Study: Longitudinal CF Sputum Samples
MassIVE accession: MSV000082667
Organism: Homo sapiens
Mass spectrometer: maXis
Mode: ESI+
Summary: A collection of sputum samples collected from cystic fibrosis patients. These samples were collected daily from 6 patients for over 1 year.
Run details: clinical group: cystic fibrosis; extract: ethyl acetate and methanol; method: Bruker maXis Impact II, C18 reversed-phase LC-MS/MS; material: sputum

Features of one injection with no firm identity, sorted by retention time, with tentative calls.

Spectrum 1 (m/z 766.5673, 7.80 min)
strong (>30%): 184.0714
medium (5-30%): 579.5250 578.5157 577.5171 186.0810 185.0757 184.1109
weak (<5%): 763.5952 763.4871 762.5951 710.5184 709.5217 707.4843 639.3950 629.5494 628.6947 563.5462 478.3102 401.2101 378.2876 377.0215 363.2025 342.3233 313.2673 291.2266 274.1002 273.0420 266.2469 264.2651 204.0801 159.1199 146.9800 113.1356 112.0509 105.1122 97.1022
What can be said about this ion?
Tentative composition C44H81NO7P+. A better scan would help confirm this.

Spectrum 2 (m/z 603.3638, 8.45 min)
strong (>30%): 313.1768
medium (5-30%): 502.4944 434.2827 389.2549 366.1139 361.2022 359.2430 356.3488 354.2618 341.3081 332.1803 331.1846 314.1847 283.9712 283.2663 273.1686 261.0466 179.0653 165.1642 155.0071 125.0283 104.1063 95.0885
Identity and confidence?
The ion is C36H52NaO6+. A better scan would help confirm this. Confidence 0.97.
Assigned peaks: 165.1642: C12H21+; 313.1768: C18H26NaO3+; 359.2430: C19H35O6+; 361.2022: C21H29O5+

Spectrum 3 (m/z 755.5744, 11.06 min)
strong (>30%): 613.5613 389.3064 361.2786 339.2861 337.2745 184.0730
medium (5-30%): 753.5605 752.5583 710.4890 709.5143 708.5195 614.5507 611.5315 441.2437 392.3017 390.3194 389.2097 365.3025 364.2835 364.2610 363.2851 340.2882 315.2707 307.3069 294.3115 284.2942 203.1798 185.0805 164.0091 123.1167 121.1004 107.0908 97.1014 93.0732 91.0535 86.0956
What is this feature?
Tentative composition C43H81NO7P+. What was isolated is the M+1 isotope of that ion. Confidence 0.70.

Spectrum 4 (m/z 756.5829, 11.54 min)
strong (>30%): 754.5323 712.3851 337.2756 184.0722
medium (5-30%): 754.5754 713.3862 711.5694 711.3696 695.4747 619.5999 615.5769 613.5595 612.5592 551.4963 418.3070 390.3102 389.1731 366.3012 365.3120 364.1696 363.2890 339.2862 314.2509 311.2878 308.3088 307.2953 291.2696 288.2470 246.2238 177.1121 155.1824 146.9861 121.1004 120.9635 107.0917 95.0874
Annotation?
Low-mass fragments fit 121.1004 C9H13+. Formula: undetermined. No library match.

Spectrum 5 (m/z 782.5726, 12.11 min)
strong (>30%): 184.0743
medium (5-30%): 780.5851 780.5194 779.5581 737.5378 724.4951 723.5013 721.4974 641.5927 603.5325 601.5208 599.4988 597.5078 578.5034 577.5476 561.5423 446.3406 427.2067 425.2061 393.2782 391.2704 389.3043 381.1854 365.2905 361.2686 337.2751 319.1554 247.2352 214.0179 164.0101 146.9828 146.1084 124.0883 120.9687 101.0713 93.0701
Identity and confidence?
Losses from the precursor: C3H9N to 723.5013. Low-mass fragments fit 101.0713 C4H9N2O+, 93.0701 C7H9+. Formula: undetermined. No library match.

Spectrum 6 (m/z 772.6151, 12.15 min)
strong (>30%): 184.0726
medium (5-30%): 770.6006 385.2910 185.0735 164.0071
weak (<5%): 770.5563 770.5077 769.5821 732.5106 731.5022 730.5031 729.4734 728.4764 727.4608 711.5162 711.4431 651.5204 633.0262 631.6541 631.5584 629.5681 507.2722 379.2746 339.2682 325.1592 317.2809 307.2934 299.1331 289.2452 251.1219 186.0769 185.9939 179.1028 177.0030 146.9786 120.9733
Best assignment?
Tentatively the lipid PC O-36:2 (C44H86NO7P, [M+H]+). Confidence 0.58.
Assigned peaks: 385.2910: C29H37+

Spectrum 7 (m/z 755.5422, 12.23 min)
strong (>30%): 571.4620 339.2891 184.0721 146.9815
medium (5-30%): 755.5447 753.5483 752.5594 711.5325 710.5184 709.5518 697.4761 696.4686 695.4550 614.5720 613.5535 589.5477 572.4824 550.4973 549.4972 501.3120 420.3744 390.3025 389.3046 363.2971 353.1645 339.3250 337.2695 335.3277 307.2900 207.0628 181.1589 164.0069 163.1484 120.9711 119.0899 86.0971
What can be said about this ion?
Losses from the precursor: C3H9N to 696.4686. Low-mass fragments fit 163.1484 C12H19+, 86.0971 C5H12N+. Formula: undetermined. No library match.

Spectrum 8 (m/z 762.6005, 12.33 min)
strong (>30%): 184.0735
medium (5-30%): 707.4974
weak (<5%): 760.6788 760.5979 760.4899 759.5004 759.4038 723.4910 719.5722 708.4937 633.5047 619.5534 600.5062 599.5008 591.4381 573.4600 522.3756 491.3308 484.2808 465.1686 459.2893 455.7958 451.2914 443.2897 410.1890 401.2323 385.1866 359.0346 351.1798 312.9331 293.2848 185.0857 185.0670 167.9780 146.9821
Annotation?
Probably PC 34:0, C42H84NO8P, as [M+H]+. Confidence 0.75.

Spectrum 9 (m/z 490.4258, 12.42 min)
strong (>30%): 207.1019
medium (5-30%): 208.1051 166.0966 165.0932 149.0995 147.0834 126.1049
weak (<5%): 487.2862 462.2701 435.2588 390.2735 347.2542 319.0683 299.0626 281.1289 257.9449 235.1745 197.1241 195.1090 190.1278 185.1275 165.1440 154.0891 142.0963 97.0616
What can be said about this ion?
Tentatively alpha-TOCHOPHERYL ACETATE, CC(=O)Oc1c(C)c(C)c2c(c1C)CCC(C)(CCCC(C)CCCC(C)CCCC(C)C)O2 or a related isomer (C31H52O3, [M+NH4]+). A better scan would help confirm this. Confidence 0.60.
Assigned peaks: 207.1019: C12H15O3+
Candidates for C31H52O3 [M+NH4]+, with the chance of each: alpha-TOCHOPHERYL ACETATE, CC(=O)Oc1c(C)c(C)c2c(c1C)CCC(C)(CCCC(C)CCCC(C)CCCC(C)C)O2, p=0.24; C=C(CCCC(C)CCCC(C)CCCC(C)C)CCc1c(C)c(OC(C)=O)c(C)c(C)c1O, p=0.11; CCCCCCCCCCCCCCCCC1(C)CCc2c(C)c(OC(C)=O)c(C)c(C)c2O1, p=0.08; CC(=O)Oc1c(C)c(C)c2c(c1C)CCC(C)(CCCCC(C)CCCC(C)CCC(C)C)O2, p=0.07; other, p=0.50

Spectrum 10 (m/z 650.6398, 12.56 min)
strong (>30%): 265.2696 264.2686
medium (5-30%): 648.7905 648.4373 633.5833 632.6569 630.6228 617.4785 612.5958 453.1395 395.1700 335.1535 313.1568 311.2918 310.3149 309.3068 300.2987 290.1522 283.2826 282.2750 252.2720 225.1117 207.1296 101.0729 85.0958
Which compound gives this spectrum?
Likely formula C42H83NO3 ([M+H]+, ion C42H84NO3+). Likely class: Sphingolipids. Confidence 0.75.
Assigned peaks: 264.2686: C18H34N+

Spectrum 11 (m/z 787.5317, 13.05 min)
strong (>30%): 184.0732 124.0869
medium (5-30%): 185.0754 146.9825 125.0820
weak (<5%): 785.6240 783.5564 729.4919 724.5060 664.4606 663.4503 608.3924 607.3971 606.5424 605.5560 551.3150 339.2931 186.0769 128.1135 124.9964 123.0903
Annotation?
Low-mass fragments fit 125.0820 C5H9N4+, 124.0869 C6H10N3+. Formula: undetermined. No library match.

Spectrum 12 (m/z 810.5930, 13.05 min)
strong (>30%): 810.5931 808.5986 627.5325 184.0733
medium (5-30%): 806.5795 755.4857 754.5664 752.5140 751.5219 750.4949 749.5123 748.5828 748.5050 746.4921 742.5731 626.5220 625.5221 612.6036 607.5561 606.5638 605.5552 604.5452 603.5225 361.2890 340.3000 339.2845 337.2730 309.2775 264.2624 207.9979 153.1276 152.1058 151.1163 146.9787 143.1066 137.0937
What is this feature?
Likely formula C46H84NO8P ([M+H]+, ion C46H85NO8P+). Likely class: Glycerophospholipids. A better scan would help confirm this. Confidence 0.87.
Assigned peaks: 143.1066: C8H15O2+; 153.1276: C10H17O+; 309.2775: C20H37O2+; 337.2730: C21H37O3+; 340.3000: C24H38N+; 361.2890: C27H37+; 604.5452: C35H75NO4P+; 606.5638: C42H72NO+; 627.5325: C41H71O4+; 742.5731: C42H81NO7P+ (C4H4O lost); 810.5931: C46H85NO8P+ (precursor)

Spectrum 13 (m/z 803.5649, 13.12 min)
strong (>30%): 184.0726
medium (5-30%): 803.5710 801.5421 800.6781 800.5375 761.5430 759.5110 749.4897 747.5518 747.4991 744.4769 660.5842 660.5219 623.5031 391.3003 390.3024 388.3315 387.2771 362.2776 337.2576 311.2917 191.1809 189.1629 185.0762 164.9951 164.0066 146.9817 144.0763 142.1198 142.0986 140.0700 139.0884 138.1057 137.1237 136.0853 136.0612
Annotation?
Losses from the precursor: C6H12O6 to 623.5031. Low-mass fragments fit 144.0763 C5H10N3O2+. Formula: undetermined. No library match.
